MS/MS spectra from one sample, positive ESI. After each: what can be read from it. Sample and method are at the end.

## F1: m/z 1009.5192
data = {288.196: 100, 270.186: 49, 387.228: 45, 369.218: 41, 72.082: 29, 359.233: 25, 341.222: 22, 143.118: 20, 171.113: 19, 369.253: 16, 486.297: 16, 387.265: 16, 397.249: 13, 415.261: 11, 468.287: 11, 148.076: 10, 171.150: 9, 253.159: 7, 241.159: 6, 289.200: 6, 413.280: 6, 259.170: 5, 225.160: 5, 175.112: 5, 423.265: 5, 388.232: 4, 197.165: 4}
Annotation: Low-mass fragments fit 171.150 C9H19N2O+, 171.113 C8H15N2O2+, 143.118 C7H15N2O+. Retention time: 2383 s.

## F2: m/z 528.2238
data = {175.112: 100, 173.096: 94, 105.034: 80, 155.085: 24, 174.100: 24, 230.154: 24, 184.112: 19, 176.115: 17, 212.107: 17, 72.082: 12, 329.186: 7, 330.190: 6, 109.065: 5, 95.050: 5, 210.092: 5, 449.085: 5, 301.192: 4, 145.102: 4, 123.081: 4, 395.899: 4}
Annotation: Low-mass fragments fit 155.085 C12H11+. Retention time: 2388 s.

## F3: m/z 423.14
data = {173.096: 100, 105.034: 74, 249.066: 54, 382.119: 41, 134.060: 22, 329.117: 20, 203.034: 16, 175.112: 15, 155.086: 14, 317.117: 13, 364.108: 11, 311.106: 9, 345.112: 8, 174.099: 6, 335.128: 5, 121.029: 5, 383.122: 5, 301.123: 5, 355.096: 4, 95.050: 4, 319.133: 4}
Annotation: Low-mass fragments fit 155.086 C12H11+. Retention time: 2387 s.

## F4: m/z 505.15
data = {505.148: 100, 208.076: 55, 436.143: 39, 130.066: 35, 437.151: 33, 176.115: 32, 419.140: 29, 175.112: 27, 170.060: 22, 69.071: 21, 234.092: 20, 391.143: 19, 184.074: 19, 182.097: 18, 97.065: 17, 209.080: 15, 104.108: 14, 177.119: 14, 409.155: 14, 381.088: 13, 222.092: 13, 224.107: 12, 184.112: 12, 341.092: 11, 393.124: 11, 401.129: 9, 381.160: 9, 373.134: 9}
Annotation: Low-mass fragments fit 130.066 C9H8N+, 104.108 C5H14NO+, 97.065 C6H9O+. Possible markers: 130.066 (indole methylene), 104.108 (choline). Retention time: 2395 s.

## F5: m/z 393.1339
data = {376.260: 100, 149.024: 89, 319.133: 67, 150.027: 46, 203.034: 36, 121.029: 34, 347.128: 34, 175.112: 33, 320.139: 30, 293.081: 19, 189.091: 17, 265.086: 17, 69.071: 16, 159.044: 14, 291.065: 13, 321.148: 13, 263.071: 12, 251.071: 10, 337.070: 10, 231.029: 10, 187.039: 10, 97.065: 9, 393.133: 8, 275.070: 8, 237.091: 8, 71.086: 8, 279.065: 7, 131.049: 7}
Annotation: Low-mass fragments fit 97.065 C6H9O+. Retention time: 2376 s.

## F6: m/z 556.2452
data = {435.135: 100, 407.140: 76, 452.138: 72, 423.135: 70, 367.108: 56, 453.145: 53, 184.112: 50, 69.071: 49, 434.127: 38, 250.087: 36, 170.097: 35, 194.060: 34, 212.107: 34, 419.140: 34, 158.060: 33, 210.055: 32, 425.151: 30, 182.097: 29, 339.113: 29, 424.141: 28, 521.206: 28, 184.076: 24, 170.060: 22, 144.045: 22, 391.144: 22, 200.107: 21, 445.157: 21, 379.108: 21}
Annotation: Low-mass fragments fit 170.097 C12H12N+. Retention time: 2379 s.

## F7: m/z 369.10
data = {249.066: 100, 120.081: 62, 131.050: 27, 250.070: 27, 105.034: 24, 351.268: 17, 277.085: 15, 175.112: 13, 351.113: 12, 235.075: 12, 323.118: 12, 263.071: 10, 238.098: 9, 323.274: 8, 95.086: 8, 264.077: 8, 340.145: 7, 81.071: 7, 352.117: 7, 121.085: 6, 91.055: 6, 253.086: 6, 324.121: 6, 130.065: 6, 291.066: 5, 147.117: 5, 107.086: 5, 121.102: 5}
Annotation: Likely metal adduct ion. Retention time: 2374 s.

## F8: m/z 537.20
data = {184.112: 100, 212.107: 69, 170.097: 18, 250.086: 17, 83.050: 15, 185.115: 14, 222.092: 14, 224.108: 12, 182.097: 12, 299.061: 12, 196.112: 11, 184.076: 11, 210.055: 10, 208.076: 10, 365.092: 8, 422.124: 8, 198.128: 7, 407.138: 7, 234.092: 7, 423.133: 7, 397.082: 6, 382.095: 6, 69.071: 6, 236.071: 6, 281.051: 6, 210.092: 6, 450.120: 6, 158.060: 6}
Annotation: Low-mass fragments fit 170.097 C12H12N+, 158.060 C10H8NO+. Retention time: 2393 s.

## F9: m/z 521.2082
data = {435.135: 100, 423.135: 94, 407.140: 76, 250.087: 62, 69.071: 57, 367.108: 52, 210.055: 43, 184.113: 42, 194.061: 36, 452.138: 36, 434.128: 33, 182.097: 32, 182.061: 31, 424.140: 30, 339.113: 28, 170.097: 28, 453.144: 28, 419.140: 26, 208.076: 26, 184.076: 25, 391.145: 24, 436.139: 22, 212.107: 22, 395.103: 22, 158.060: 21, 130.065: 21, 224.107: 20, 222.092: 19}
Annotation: Low-mass fragments fit 170.097 C12H12N+, 130.065 C9H8N+. Possible markers: 130.065 (indole methylene). Retention time: 2378 s.

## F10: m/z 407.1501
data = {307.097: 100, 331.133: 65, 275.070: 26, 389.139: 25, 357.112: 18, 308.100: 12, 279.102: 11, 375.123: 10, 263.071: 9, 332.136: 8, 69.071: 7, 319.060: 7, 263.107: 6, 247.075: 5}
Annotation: Unassigned. Retention time: 2387 s.

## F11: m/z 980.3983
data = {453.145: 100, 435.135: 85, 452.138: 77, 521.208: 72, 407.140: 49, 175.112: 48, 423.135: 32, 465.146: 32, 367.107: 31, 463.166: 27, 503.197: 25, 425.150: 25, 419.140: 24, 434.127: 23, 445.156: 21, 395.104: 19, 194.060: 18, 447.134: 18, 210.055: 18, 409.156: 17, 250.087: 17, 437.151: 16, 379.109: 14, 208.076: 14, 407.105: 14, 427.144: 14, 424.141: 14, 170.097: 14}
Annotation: Low-mass fragments fit 170.097 C12H12N+. Retention time: 2377 s.

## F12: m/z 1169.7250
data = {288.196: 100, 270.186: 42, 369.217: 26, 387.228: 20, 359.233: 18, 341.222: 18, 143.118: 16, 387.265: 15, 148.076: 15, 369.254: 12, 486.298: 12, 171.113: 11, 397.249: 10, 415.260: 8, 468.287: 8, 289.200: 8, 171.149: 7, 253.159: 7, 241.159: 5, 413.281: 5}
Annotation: Low-mass fragments fit 171.149 C9H19N2O+, 171.113 C8H15N2O2+, 143.118 C7H15N2O+. Retention time: 2387 s.

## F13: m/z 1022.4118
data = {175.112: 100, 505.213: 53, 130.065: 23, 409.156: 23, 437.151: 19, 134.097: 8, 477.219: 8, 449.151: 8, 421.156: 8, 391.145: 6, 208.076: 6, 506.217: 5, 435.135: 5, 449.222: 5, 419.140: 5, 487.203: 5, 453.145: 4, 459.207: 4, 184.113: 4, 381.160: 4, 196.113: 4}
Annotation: Low-mass fragments fit 134.097 C9H12N+, 130.065 C9H8N+. Possible markers: 130.065 (indole methylene). Retention time: 2391 s.

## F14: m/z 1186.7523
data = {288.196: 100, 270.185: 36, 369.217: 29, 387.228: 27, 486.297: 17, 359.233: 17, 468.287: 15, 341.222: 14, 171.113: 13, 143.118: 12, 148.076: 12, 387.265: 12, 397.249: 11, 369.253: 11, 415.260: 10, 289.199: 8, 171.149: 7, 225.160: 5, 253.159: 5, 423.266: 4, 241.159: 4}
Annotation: Low-mass fragments fit 171.149 C9H19N2O+, 171.113 C8H15N2O2+, 143.118 C7H15N2O+. Retention time: 2386 s.

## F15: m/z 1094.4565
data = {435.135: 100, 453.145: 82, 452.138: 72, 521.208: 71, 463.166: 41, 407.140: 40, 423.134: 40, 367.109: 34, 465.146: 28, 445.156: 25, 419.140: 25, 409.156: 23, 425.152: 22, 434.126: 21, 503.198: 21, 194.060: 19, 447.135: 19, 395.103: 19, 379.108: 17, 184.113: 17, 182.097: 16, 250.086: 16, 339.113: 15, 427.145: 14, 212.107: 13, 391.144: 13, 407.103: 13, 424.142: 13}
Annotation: Not annotated. Retention time: 2384 s.

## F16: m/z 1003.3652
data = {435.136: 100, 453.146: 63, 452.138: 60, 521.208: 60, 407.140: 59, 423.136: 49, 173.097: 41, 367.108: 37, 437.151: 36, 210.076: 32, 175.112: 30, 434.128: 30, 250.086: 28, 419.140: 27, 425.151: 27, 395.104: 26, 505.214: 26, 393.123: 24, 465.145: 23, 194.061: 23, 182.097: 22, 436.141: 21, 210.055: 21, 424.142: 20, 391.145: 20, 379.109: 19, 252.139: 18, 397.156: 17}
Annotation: Unknown. Retention time: 2390 s.

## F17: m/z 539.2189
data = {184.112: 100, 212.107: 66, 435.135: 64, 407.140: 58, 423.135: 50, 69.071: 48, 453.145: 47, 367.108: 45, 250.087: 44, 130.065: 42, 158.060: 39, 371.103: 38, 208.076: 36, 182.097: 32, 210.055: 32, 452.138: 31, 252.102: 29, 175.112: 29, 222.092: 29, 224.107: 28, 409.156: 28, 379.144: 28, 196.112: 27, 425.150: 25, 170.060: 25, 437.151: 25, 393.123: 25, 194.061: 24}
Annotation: Low-mass fragments fit 130.065 C9H8N+. Possible markers: 130.065 (indole methylene). Retention time: 2392 s.

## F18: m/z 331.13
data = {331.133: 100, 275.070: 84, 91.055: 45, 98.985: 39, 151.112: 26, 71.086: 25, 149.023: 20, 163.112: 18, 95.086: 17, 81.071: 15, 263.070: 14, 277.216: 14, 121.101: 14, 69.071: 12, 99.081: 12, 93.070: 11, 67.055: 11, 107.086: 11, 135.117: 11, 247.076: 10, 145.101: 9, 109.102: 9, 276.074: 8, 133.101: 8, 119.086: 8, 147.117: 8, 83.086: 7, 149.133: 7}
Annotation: Low-mass fragments fit 163.112 C11H15O+, 151.112 C10H15O+, 149.133 C11H17+, 147.117 C11H15+, 145.101 C11H13+, 135.117 C10H15+, 133.101 C10H13+, 121.101 C9H13+, 119.086 C9H11+, 109.102 C8H13+, 107.086 C8H11+, 99.081 C6H11O+, 95.086 C7H11+, 93.070 C7H9+, 91.055 C7H7+, 83.086 C6H11+. Possible markers: 91.055 (benzyl or tropylium). Retention time: 2383 s.

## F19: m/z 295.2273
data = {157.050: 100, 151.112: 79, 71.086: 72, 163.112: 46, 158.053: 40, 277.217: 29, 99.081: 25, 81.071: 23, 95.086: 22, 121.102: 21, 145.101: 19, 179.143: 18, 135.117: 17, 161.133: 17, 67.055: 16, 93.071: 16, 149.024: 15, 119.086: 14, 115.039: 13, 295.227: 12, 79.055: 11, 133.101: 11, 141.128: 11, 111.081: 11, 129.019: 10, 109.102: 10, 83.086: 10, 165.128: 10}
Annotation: Low-mass fragments fit 165.128 C11H17O+, 163.112 C11H15O+, 161.133 C12H17+, 151.112 C10H15O+, 141.128 C9H17O+, 135.117 C10H15+, 133.101 C10H13+, 121.102 C9H13+, 119.086 C9H11+, 115.039 C5H7O3+, 111.081 C7H11O+, 109.102 C8H13+, 99.081 C6H11O+, 95.086 C7H11+, 93.071 C7H9+. Retention time: 2393 s.

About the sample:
Organism or sample type: Aspergillus terreus
MS platform: Q Exactive
Study: FAC-MS A terreus
Tags: FAC-MS
